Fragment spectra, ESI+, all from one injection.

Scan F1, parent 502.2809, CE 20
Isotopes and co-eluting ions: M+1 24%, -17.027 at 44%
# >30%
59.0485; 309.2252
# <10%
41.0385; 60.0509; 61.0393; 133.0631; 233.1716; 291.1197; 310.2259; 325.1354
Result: Fragments with one fitting formula: 59.0485 C3H7O+, 41.0385 C3H5+. No formula scored well. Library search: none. Observed at 7.9 min.

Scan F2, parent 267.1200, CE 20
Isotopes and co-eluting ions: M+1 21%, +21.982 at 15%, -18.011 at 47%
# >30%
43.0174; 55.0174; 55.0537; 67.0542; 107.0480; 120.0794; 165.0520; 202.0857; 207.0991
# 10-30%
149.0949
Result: Mass differences fit C2H4O2 to 207.0991. Fragments with one fitting formula: 149.0949 C10H13O+, 120.0794 C8H10N+, 107.0480 C7H7O+, 67.0542 C5H7+, 55.0537 C4H7+, 55.0174 C3H3O+, 43.0174 C2H3O+. No formula scored well. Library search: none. Observed at 7.9 min.

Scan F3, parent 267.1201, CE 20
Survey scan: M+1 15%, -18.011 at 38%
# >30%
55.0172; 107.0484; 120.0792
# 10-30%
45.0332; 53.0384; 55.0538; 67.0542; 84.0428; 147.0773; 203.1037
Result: Fragments with one fitting formula: 107.0484 C7H7O+, 67.0542 C5H7+, 55.0538 C4H7+, 55.0172 C3H3O+, 53.0384 C4H5+, 45.0332 C2H5O+. No formula scored well. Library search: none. Observed at 7.9 min.

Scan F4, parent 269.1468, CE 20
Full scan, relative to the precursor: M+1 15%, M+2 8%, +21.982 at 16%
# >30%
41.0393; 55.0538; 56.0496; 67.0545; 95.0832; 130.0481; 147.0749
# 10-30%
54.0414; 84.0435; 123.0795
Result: Tentative composition C13H21N2O4+. Likely class: Carboxylic acids and derivatives. Observed at 7.9 min.
Annotated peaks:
- 55.0538 = C4H7+
- 56.0496 = C3H6N+
- 67.0545 = C5H7+
- 84.0435 = C4H6NO+ (loss of C9H15NO3)
- 123.0795 = C8H11O+ (loss of C5H10N2O3)
- 130.0481 = C5H8NO3+ (loss of C8H13NO)
- 147.0749 = C5H11N2O3+ (loss of C8H10O)

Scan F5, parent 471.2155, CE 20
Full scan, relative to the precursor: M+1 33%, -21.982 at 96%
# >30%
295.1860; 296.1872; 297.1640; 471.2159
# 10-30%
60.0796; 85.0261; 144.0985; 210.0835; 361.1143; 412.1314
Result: Mass differences fit C6H8O6 to 295.1860. No formula scored well. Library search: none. Observed at 7.9 min.

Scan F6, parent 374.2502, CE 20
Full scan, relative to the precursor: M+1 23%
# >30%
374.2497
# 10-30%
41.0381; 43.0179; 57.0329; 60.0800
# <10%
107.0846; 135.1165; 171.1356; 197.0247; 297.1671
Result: Tentative composition C19H36NO6+. Observed at 7.9 min.
Annotated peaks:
- 41.0381 = C3H5+
- 43.0179 = C2H3O+
- 57.0329 = C3H5O+
- 60.0800 = C3H10N+
- 107.0846 = C8H11+
- 135.1165 = C10H15+
- 297.1671 = C16H25O5+ (loss of C3H11NO)
- 374.2497 = precursor

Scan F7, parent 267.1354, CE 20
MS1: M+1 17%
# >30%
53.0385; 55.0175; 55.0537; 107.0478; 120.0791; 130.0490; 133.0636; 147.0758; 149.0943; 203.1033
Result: Fragments with one fitting formula: 147.0758 C5H11N2O3+, 55.0537 C4H7+, 55.0175 C3H3O+, 53.0385 C4H5+. No formula scored well. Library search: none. Observed at 7.9 min.

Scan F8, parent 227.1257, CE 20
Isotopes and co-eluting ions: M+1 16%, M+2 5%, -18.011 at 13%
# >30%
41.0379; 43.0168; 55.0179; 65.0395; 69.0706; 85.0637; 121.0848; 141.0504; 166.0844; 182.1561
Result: Tentative composition C12H19O4+. Observed at 7.9 min.

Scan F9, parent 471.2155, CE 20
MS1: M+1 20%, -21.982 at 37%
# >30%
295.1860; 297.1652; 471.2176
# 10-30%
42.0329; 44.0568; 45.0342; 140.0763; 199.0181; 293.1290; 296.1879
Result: Mass differences fit C6H8O6 to 295.1860. No formula scored well. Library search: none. Observed at 7.9 min.

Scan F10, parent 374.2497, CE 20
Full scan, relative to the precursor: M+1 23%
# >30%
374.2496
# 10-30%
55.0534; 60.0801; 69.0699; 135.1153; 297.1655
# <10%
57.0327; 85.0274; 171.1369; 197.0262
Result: Tentative composition C19H36NO6+. A better scan would help confirm this. Observed at 7.9 min.
Annotated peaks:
- 55.0534 = C4H7+
- 57.0327 = C3H5O+
- 60.0801 = C3H10N+
- 69.0699 = C5H9+
- 85.0274 = C4H5O2+
- 135.1153 = C10H15+
- 171.1369 = C10H19O2+
- 374.2496 = precursor

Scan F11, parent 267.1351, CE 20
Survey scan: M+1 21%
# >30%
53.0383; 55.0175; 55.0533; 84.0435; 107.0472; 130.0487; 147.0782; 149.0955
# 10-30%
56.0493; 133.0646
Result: Fragments with one fitting formula: 149.0955 C10H13O+, 56.0493 C3H6N+, 55.0533 C4H7+, 55.0175 C3H3O+, 53.0383 C4H5+. No formula scored well. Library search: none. Observed at 7.9 min.

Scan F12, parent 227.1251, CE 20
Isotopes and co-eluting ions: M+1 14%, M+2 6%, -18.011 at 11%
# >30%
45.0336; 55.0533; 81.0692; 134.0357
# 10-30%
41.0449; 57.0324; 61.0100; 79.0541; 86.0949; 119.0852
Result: Mass differences fit C6H10O4 to 81.0692. Fragments with one fitting formula: 45.0336 C2H5O+. No formula scored well. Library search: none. Observed at 7.9 min.

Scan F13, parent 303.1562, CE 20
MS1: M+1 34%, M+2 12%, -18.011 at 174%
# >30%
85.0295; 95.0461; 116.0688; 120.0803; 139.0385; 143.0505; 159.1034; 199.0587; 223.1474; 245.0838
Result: Fragments with one fitting formula: 120.0803 C8H10N+. No formula scored well. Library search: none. Observed at 7.9 min.

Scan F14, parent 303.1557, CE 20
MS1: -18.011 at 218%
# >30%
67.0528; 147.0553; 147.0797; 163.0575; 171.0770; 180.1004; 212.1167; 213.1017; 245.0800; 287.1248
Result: Tentative composition C18H23O4+. A better scan would help confirm this. Much of the strong signal is not assigned to this ion. Observed at 7.9 min.

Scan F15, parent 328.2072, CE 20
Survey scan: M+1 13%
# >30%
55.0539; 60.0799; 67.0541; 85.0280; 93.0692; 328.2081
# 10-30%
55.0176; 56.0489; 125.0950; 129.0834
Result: Fragments with one fitting formula: 125.0950 C8H13O+, 93.0692 C7H9+, 85.0280 C4H5O2+, 67.0541 C5H7+, 60.0799 C3H10N+, 56.0489 C3H6N+, 55.0539 C4H7+, 55.0176 C3H3O+. No formula scored well. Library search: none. Observed at 7.9 min.

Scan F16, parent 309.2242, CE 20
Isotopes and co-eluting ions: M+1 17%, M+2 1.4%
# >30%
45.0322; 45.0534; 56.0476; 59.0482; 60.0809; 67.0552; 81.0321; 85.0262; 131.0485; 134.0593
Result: Fragments with one fitting formula: 59.0482 C3H7O+. No formula scored well. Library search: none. Observed at 8.0 min.

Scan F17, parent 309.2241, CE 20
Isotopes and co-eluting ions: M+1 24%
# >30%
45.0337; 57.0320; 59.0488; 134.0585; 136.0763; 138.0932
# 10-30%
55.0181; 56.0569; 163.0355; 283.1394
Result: Fragments with one fitting formula: 59.0488 C3H7O+, 45.0337 C2H5O+. No formula scored well. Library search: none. Observed at 8.0 min.

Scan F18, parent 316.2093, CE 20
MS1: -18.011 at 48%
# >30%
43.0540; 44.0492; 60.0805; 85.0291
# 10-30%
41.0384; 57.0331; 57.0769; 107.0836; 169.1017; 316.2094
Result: Tentative composition C16H30NO5+. A better scan would help confirm this. Observed at 8.0 min.
Annotated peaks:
- 41.0384 = C3H5+
- 43.0540 = C3H7+
- 44.0492 = C2H6N+
- 57.0331 = C3H5O+
- 60.0805 = C3H10N+
- 316.2094 = precursor

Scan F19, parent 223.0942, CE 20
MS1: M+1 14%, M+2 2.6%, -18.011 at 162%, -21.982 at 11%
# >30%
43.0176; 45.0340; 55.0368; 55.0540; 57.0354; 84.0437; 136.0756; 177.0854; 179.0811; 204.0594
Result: Composition C12H15O4+; not identified further. Much of the strong signal is not assigned to this ion. Observed at 8.0 min.

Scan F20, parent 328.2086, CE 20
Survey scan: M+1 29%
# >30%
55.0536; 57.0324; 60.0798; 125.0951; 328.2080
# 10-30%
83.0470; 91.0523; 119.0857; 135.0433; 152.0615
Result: Tentative composition C17H30NO5+. Observed at 8.0 min.
Annotated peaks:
- 55.0536 = C4H7+
- 57.0324 = C3H5O+
- 60.0798 = C3H10N+
- 125.0951 = C8H13O+
- 135.0433 = C8H7O2+ (loss of C9H23NO3)
- 152.0615 = C12H8+•
- 328.2080 = precursor

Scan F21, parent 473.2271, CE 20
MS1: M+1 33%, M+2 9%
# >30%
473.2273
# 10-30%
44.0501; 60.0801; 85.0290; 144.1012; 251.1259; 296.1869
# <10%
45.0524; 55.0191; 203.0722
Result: Fragments with one fitting formula: 144.1012 C7H14NO2+, 60.0801 C3H10N+. No formula scored well. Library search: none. Observed at 8.0 min.

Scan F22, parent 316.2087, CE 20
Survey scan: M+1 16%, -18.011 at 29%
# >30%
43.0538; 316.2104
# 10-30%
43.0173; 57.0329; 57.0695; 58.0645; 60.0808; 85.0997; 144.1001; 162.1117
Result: Tentative composition C16H30NO5+. Observed at 8.0 min.
Annotated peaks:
- 43.0173 = C2H3O+
- 43.0538 = C3H7+
- 57.0329 = C3H5O+
- 57.0695 = C4H9+
- 58.0645 = C3H8N+
- 60.0808 = C3H10N+
- 85.0997 = C6H13+
- 144.1001 = C7H14NO2+ (loss of C9H16O3)
- 162.1117 = C7H16NO3+ (loss of C9H14O2)
- 316.2104 = precursor

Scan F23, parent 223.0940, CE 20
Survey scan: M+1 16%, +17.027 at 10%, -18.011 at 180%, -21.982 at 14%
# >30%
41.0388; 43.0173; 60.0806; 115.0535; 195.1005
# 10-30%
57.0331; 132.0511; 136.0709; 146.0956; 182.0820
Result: Tentative composition C12H15O4+. A better scan would help confirm this. Observed at 8.0 min.
Annotated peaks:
- 41.0388 = C3H5+ (loss of C9H10O4)
- 43.0173 = C2H3O+ (loss of C10H12O3)
- 57.0331 = C3H5O+ (loss of C9H10O3)
- 115.0535 = C9H7+ (loss of C3H8O4)
- 195.1005 = C11H15O3+ (loss of CO)

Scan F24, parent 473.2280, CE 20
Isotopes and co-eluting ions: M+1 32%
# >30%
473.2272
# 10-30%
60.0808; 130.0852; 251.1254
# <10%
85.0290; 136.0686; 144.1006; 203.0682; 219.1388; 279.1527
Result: Fragments with one fitting formula: 144.1006 C7H14NO2+, 130.0852 C6H12NO2+, 60.0808 C3H10N+. No formula scored well. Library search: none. Observed at 8.0 min.

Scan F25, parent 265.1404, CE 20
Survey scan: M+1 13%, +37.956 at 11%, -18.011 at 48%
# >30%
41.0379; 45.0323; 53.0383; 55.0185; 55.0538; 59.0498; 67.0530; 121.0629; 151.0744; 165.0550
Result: Tentative composition C15H21O4+. Observed at 8.0 min.

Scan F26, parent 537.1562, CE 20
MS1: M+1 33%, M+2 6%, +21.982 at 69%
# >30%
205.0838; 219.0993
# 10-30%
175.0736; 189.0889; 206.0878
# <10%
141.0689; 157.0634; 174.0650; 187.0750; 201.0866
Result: Tentative composition C25H29O13+. Observed at 8.0 min.
Annotated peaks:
- 141.0689 = C11H9+
- 157.0634 = C11H9O+
- 175.0736 = C11H11O2+
- 187.0750 = C12H11O2+
- 189.0889 = C12H13O2+
- 205.0838 = C12H13O3+
- 219.0993 = C13H15O3+

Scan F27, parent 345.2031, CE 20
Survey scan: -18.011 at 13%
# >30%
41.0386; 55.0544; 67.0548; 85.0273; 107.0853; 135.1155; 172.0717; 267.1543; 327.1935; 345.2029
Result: Composition C21H29O4+; not identified further. Observed at 8.0 min.

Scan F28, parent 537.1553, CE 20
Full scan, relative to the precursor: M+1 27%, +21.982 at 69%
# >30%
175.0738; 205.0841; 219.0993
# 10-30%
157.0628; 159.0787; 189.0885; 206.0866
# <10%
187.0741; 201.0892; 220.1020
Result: Tentative composition C25H29O13+. Observed at 8.0 min.
Annotated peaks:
- 157.0628 = C11H9O+
- 159.0787 = C11H11O+
- 175.0738 = C11H11O2+
- 187.0741 = C12H11O2+
- 201.0892 = C13H13O2+
- 205.0841 = C12H13O3+
- 219.0993 = C13H15O3+

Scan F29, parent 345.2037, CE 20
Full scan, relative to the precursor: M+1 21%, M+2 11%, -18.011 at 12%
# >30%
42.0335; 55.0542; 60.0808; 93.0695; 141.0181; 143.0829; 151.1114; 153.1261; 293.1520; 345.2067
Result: Composition C21H29O4+; not identified further. A better scan would help confirm this. Observed at 8.0 min.

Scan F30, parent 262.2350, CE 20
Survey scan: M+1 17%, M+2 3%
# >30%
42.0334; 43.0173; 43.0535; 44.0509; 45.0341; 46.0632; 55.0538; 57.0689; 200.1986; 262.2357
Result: Tentative composition C14H32NO3+. Observed at 8.0 min.

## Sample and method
Organism or sample type: Homo sapiens
Acquired on: Bruker TIMS tof MS
Preparation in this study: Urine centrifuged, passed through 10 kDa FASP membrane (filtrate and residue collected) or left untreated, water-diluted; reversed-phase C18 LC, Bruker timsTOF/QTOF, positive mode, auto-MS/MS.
Material: urine
Extract: FASP residue (concentrate)
Sample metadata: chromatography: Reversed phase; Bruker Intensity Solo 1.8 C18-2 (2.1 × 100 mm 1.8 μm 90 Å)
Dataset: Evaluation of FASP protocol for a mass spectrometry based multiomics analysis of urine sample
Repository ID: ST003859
